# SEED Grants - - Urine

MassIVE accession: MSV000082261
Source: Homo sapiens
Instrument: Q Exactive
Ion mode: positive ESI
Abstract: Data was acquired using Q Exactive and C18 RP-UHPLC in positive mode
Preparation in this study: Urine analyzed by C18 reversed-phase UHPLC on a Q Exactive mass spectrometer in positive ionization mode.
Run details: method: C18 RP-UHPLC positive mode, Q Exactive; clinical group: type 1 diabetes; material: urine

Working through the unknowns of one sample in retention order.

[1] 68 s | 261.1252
m/z 61.0400=101 84.0444=160[C4H6NO+ (C7H15NO2S lost)] 84.0808=78[C5H10N+ (C6H11NO3S lost)] 86.0964=277[C5H12N+ (C6H9NO3S lost)] 128.1069=157[C7H14NO+ (C4H7NO2S lost)] 130.0498=212[C5H8NO3+ (C6H13NS lost)] 130.0861=65[C6H12NO2+ (C5H9NOS lost)] 132.1017=107[C6H14NO2+ (C5H7NOS lost)] 141.1015=56[C7H13N2O+ (C4H8O2S lost)] 146.0596=58[C9H8NO+ (C2H13NO2S lost)] 169.1333=118[C9H17N2O+ (C2H4O2S lost)] 175.0868=63[C10H11N2O+ (CH10O2S lost)] 188.0703=91 197.1283=999[C10H17N2O2+ (CH4OS lost)] 198.1313=47 203.0810=128 245.0918=165 261.1251=96[C11H21N2O3S+ (precursor)]
Which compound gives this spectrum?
Likely formula C11H20N2O3S ([M+H]+, ion C11H21N2O3S+). Confidence 0.72.

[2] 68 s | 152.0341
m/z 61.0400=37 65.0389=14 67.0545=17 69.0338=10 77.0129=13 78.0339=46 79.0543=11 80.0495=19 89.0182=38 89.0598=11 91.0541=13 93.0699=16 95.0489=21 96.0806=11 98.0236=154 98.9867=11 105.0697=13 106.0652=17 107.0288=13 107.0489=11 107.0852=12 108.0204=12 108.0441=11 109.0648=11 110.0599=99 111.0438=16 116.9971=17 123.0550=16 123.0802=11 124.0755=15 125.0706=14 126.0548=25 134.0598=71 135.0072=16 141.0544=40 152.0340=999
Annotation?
Ion formula probably C7H6NO3+. The call may need more than this one scan.

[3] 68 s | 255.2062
m/z 61.0399=48 82.0651=46[C5H8N+ (C9H19NO2 lost)] 84.0808=198[C5H10N+ (C9H17NO2 lost)] 100.0756=899[C5H10NO+ (C9H17NO lost)] 110.0712=292 126.0912=69[C7H12NO+ (C7H15NO lost)] 150.0911=94 152.9736=56 156.0767=221 167.1178=189[C9H15N2O+ (C5H12O lost)] 169.1334=999[C9H17N2O+ (C5H10O lost)] 170.1371=47 177.0298=72 195.1127=202 209.1285=124 237.1233=46 255.2067=77[C14H27N2O2+ (precursor)]
Best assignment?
Ion formula probably C14H27N2O2+. Confidence 0.77.

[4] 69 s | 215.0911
m/z 61.0400=60 72.0810=463 81.0335=56[C5H5O+ (C5H10O4 lost)] 81.0699=139[C6H9+ (C4H6O5 lost)] 85.0286=63[C4H5O2+ (C6H10O3 lost)] 87.0439=82[C4H7O2+ (C6H8O3 lost)] 89.9635=47 91.0540=64[C7H7+ (C3H8O5 lost)] 93.0699=79[C7H9+ (C3H6O5 lost)] 95.0854=108[C7H11+ (C3H4O5 lost)] 100.0756=51 105.0698=86[C8H9+ (C2H6O5 lost)] 109.0647=167[C7H9O+ (C3H6O4 lost)] 110.0964=49 111.0440=125[C6H7O2+ (C4H8O3 lost)] 111.0803=91[C7H11O+ (C3H4O4 lost)] 123.0440=51[C7H7O2+ (C3H8O3 lost)] 123.0803=138[C8H11O+ (C2H4O4 lost)] 127.0753=83[C7H11O2+ (C3H4O3 lost)] 128.1068=193 133.0647=101[C9H9O+ (CH6O4 lost)] 133.1011=47 137.0597=478[C8H9O2+ (C2H6O3 lost)] 151.0753=408[C9H11O2+ (CH2O2 + H2O lost)] 152.0342=102 155.0701=999[C8H11O3+ (C2H4O2 lost)] 168.1016=99 169.0853=82[C9H13O3+ (CH2O2 lost)] 169.0976=55 170.1170=104 174.1122=44 179.0701=98[C10H11O3+ (2 H2O lost)] 196.0967=56 197.0800=133[C10H13O4+ (H2O lost)] 198.1125=107 215.0896=368[C10H15O5+ (precursor)]
Which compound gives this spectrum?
Likely formula C10H14O5 ([M+H]+, ion C10H15O5+). Confidence 0.79.

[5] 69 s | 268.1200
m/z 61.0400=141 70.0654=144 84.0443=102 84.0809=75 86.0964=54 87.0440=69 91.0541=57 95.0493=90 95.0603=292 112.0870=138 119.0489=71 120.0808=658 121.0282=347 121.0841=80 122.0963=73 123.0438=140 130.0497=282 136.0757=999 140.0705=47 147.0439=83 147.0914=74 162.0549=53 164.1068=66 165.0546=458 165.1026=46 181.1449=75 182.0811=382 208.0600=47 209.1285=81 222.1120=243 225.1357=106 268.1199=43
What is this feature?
Small ions: 164.1068 C10H14NO+, 147.0914 C9H11N2+, 136.0757 C8H10NO+, 122.0963 C8H12N+, 120.0808 C8H10N+, 112.0870 C5H10N3+, 95.0603 C5H7N2+, 95.0493 C6H7O+, 91.0541 C7H7+, 87.0440 C4H7O2+, 86.0964 C5H12N+, 84.0809 C5H10N+, 84.0443 C4H6NO+, 70.0654 C4H8N+. No formula scored well. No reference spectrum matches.

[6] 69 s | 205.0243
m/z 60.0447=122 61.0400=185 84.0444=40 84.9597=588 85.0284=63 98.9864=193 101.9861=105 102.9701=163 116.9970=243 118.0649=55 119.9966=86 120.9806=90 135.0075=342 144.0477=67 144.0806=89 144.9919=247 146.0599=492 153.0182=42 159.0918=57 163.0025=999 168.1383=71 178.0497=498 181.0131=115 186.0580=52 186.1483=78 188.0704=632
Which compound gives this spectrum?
Probably not a sample metabolite as such: calcium adduct ion, CaC3H9N4O4+. Confidence 0.65.

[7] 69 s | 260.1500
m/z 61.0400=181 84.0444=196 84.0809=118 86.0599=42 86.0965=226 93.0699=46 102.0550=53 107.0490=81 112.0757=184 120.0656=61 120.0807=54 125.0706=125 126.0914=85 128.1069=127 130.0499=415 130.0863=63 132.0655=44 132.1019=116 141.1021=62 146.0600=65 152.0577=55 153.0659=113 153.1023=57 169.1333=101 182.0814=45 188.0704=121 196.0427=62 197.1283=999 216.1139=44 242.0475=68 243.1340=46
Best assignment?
Ion formula probably C12H22NO5+. This scan alone may not settle the call. Much of the strong signal is not assigned to this ion.

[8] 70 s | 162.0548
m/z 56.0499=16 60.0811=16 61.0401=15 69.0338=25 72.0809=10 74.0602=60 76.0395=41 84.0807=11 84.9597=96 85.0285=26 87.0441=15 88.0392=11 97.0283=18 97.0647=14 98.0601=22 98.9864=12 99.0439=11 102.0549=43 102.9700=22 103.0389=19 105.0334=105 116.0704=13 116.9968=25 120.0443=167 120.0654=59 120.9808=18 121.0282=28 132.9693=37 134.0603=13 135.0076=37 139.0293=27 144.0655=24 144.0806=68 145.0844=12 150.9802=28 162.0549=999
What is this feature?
The ion is C9H8NO2+.

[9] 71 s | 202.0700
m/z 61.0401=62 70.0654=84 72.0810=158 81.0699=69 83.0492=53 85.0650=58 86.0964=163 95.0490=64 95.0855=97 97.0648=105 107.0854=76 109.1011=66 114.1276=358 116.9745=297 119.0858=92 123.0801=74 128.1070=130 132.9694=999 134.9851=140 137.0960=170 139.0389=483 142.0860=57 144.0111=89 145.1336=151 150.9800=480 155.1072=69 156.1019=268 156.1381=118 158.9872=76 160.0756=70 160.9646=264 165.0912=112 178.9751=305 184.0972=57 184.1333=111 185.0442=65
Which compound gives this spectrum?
Ion formula probably C8H12NO5+. This ion alone may not settle the call. Much of the strong signal is not assigned to this ion.

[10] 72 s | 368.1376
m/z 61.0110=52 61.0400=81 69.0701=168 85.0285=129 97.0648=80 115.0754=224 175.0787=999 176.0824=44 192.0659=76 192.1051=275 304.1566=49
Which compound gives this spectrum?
Mass differences fit C6H8O6 to 192.1051. Small ions: 115.0754 C6H11O2+, 97.0648 C6H9O+, 85.0285 C4H5O2+, 69.0701 C5H9+. Candidate ion formulas, none certain: C14H26NO8S+, score 0.21. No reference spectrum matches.

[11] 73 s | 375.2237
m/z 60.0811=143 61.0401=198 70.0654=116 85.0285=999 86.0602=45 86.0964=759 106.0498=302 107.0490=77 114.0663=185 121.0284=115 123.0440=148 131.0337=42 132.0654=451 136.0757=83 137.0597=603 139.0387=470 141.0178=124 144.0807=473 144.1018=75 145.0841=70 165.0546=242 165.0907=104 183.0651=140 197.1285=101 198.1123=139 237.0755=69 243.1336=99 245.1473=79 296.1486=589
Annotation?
Small ions: 144.1018 C7H14NO2+, 144.0807 C10H10N+, 139.0387 C7H7O3+, 136.0757 C8H10NO+, 132.0654 C5H10NO3+, 123.0440 C7H7O2+, 114.0663 C4H8N3O+, 107.0490 C7H7O+, 106.0498 C3H8NO3+, 86.0964 C5H12N+, 85.0285 C4H5O2+, 70.0654 C4H8N+, 60.0811 C3H10N+. Candidate ion formulas, none certain: C16H31N4O6+, score 0.47. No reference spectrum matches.

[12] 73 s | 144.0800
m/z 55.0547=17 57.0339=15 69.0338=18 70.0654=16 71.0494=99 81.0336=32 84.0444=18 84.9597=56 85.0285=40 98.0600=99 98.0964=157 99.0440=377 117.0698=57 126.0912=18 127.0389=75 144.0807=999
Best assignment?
Ion formula probably C10H10N+. This scan alone may not settle the call.

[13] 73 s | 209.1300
m/z 61.0401=41 68.0497=42[C4H6N+ (C7H11NO2 lost)] 70.0653=89[C4H8N+ (C7H9NO2 lost)] 81.0336=44[C5H5O+ (C6H12N2O lost)] 88.9526=39 95.0492=38[C6H7O+ (C5H10N2O lost)] 96.0443=188[C5H6NO+ (C6H11NO lost)] 98.0598=55[C5H8NO+ (C6H9NO lost)] 103.0388=43 120.0444=78[C7H6NO+ (C4H11NO lost)] 121.0282=108[C7H5O2+ (C4H12N2 lost)] 121.0646=151[C8H9O+ (C3H8N2O lost)] 122.0599=72[C7H8NO+ (C4H9NO lost)] 123.0440=72[C7H7O2+ (C4H10N2 lost)] 124.0756=107[C7H10NO+ (C4H7NO lost)] 125.0708=399[C6H9N2O+ (C5H8O lost)] 126.0912=294[C7H12NO+ (C4H5NO lost)] 131.0490=174[C9H7O+ (C2H10N2O lost)] 135.0442=46[C8H7O2+ (C3H10N2 lost)] 147.0437=37 149.0597=341[C9H9O2+ (C2H8N2 lost)] 149.0958=37[C10H13O+ (CH4N2O lost)] 149.1073=148[C9H13N2+ (C2H4O2 lost)] 153.0659=58[C7H9N2O2+ (C4H8 lost)] 163.0864=101[C9H11N2O+ (C2H6O lost)] 163.1229=214[C10H15N2+ (CH2O2 lost)] 164.0704=38[C9H10NO2+ (C2H7N lost)] 164.0820=48 164.1262=47 166.0864=43[C9H12NO2+ (C2H5N lost)] 166.9950=59 181.0962=80[C9H13N2O2+ (C2H4 lost)] 181.1333=38[C10H17N2O+ (CO lost)] 190.1074=98 192.1015=37[C11H14NO2+ (NH3 lost)] 209.1285=999[C11H17N2O2+ (precursor)]
Which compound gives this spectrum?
Ion formula probably C11H17N2O2+. Confidence 0.74.

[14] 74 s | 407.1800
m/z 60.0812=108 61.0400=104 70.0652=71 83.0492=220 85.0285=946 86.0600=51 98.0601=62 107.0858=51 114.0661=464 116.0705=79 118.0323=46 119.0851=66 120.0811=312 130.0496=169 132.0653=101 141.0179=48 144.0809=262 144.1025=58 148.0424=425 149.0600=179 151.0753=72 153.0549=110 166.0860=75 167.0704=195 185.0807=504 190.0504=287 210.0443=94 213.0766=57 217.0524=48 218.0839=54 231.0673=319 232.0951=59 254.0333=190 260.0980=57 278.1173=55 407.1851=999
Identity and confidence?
Small ions: 167.0704 C9H11O3+, 153.0549 C8H9O3+, 144.0809 C10H10N+, 132.0653 C5H10NO3+, 130.0496 C5H8NO3+, 120.0811 C8H10N+, 119.0851 C9H11+, 116.0705 C5H10NO2+, 114.0661 C4H8N3O+, 107.0858 C8H11+, 98.0601 C5H8NO+, 86.0600 C4H8NO+, 85.0285 C4H5O2+, 83.0492 C5H7O+, 70.0652 C4H8N+, 60.0812 C3H10N+. No formula scored well. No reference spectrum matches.

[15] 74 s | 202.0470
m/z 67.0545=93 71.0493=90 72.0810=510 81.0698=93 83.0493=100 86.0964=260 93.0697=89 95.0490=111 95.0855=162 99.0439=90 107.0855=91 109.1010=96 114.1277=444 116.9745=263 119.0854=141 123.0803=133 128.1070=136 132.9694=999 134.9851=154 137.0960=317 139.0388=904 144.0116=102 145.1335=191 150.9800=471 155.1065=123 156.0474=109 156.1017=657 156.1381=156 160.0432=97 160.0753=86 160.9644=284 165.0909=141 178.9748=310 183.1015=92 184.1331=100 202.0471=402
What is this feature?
Ion formula probably C9H9NNaO3+. This ion alone may not settle the call. Much of the strong signal is not assigned to this ion.

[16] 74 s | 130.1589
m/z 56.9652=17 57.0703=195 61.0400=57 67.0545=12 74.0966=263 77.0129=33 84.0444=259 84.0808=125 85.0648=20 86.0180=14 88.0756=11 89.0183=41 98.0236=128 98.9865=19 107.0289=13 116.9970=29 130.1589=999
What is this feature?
The ion is C8H20N+.
